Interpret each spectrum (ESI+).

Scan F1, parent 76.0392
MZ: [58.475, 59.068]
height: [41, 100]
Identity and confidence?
Ion formula probably C2H6NO2+. This scan alone may not settle the call. Much of the strong signal is not assigned to this ion. RT = 754 s CE 50.

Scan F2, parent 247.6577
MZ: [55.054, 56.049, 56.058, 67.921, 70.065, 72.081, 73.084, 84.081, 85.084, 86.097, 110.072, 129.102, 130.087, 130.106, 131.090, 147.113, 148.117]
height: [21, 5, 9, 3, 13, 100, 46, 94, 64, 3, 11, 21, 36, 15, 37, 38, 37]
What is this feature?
No annotation. The spectrum may be mixed. RT = 758 s CE 50.

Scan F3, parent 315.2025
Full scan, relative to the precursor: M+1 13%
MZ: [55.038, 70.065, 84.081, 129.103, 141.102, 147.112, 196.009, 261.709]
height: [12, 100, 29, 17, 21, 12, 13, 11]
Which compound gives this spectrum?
Likely formula C14H26N4O4 ([M+H]+, ion C14H27N4O4+). RT = 762 s CE 50.
Peak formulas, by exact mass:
  70.065: C4H8N+
  84.081: C5H10N+
  129.103: C6H13N2O+
  141.102: C7H13N2O+
  147.112: C6H15N2O2+
Possible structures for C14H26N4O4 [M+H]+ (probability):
  prolylalanyllysine, CC(NC(=O)C1CCCN1)C(=O)NC(CCCCN)C(=O)O 0.14
  not listed 0.86

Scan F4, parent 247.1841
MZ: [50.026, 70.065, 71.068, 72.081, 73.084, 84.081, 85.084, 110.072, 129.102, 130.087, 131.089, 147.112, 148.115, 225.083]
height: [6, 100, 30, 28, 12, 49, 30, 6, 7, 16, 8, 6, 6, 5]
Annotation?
Likely formula C11H23N3O3 ([M+H]+, ion C11H24N3O3+). What was isolated is the M+1 isotope of that ion. The spectrum may be mixed. RT = 767 s CE 50.

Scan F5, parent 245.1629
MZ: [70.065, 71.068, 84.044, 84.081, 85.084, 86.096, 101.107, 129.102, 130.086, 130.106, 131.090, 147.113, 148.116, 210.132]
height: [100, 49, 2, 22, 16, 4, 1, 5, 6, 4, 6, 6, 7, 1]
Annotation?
By mass alone: 84.081 C5H10N+, 70.065 C4H8N+. Often a marker: 84.081 (lysine or pipecolate immonium), 70.065 (proline immonium); isomers are possible. The spectrum may be mixed. RT = 768 s CE 50.

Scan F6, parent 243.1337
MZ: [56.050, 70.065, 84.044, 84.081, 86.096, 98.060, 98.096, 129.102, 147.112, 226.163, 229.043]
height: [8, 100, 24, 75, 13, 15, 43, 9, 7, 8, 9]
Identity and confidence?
By mass alone: 147.112 C6H15N2O2+, 129.102 C6H13N2O+, 98.096 C6H12N+, 98.060 C5H8NO+, 86.096 C5H12N+, 84.081 C5H10N+, 84.044 C4H6NO+, 70.065 C4H8N+, 56.050 C3H6N+. Often a marker: 84.081 (lysine or pipecolate immonium), 84.044 (glutamate or glutamine fragment), 70.065 (proline immonium); isomers are possible. The spectrum may be mixed. RT = 772 s CE 50.

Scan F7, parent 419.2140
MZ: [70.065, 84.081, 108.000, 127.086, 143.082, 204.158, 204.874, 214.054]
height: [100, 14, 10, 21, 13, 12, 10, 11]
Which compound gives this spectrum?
Tentative formulas, best first: C23H29F2N2O3+ (58% of fragment height). The first would be C23H28F2N2O3 as [M+H]+. If C23H29F2N2O3+: assigned ions: 143.082 C6H11N2O2+, 127.086 C6H11N2O+, 84.081 C5H10N+, 70.065 C4H8N+. RT = 774 s CE 50.

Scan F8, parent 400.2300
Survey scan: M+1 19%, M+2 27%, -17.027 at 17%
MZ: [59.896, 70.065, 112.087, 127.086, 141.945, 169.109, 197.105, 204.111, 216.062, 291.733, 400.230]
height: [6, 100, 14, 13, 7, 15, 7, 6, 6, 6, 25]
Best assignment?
Likely formula C16H29N7O5 ([M+H]+, ion C16H30N7O5+). Class: Polypeptides. RT = 775 s CE 50.
Peak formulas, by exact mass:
  70.065: C4H8N+
  112.087: C5H10N3+
  127.086: C6H11N2O+
  169.109: C7H13N4O+
  400.230: C16H30N7O5+ precursor

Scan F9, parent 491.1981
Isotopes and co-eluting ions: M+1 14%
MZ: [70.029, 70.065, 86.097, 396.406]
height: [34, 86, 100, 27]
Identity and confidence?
Likely formula C19H30N4O11 ([M+H]+, ion C19H31N4O11+). This scan alone may not settle the call. RT = 776 s CE 50.
Peak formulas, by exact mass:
  70.029: C3H4NO+
  70.065: C4H8N+
  86.097: C5H12N+
Possible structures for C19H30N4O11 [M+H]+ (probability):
  CC(C)CC(N)C(=O)NC(CC(=O)O)C(=O)NC(CC(=O)O)C(=O)NC(CCC(=O)O)C(=O)O (in silico) 0.12
  Asp-Leu-Glu-Asp, CC(C)CC(NC(=O)C(N)CC(=O)O)C(=O)NC(CCC(=O)O)C(=O)NC(CC(=O)O)C(=O)O 0.04
  not listed 0.84

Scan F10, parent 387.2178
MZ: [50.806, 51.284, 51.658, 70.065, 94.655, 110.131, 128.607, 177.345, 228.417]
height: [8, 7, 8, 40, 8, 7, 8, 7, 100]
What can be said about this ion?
Composition C15H28N7O5+; not identified further. What was isolated is the M+1 isotope of that ion. RT = 777 s CE 50.

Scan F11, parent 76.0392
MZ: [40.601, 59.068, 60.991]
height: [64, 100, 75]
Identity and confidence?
Ion formula probably C2H6NO2+. This scan alone may not settle the call. Much of the strong signal is not assigned to this ion. RT = 778 s CE 50.

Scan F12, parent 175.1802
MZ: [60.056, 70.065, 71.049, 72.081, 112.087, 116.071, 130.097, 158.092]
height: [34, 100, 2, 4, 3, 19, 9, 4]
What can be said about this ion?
Unassigned. RT = 782 s CE 50.

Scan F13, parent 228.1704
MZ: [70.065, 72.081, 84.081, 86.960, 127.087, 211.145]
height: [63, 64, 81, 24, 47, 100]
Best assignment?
Composition C11H22N3O2+; not identified further. The spectrum may be mixed. RT = 783 s CE 50.
Peak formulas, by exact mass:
  70.065: C4H8N+
  72.081: C4H10N+
  84.081: C5H10N+
  127.087: C6H11N2O+

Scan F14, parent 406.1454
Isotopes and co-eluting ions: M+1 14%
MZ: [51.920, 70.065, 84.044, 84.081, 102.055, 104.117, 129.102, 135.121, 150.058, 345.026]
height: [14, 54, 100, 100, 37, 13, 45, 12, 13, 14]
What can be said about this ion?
Likely formula C15H23N3O10 ([M+H]+, ion C15H24N3O10+). RT = 786 s CE 50.
Peak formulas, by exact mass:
  70.065: C4H8N+
  84.044: C4H6NO+
  84.081: C5H10N+
  102.055: C4H8NO2+
  104.117: C4H14N3+
  129.102: C6H13N2O+
Possible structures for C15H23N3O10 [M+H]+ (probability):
  H-Glu-Glu-Glu-OH, NC(CCC(=O)O)C(=O)NC(CCC(=O)O)C(=O)NC(CCC(=O)O)C(=O)O 0.43
  not listed 0.57

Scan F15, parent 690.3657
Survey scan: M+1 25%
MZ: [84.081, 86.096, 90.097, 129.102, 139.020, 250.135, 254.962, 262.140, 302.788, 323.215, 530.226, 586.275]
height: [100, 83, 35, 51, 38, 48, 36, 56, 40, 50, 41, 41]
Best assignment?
Likely formula C29H51N7O12 ([M+H]+, ion C29H52N7O12+). This scan alone may not settle the call. RT = 786 s CE 50.
Peak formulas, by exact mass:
  84.081: C5H10N+
  86.096: C5H12N+
  129.102: C6H13N2O+
  250.135: C18H18O+•
  254.962: C5H3O12+
  586.275: C28H38N6O8+•

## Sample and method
Species: Escherichia coli
Mass spectrometer: Thermo Orbitrap Exploris 240
Sample: time: 2 h; dose: 4x MIC; material: culture supernatant; strain: clinical isolate; treatment: 4MIC CZA - 0MIC TGC; sample source: E coli bacteria medium supernatant
Dataset: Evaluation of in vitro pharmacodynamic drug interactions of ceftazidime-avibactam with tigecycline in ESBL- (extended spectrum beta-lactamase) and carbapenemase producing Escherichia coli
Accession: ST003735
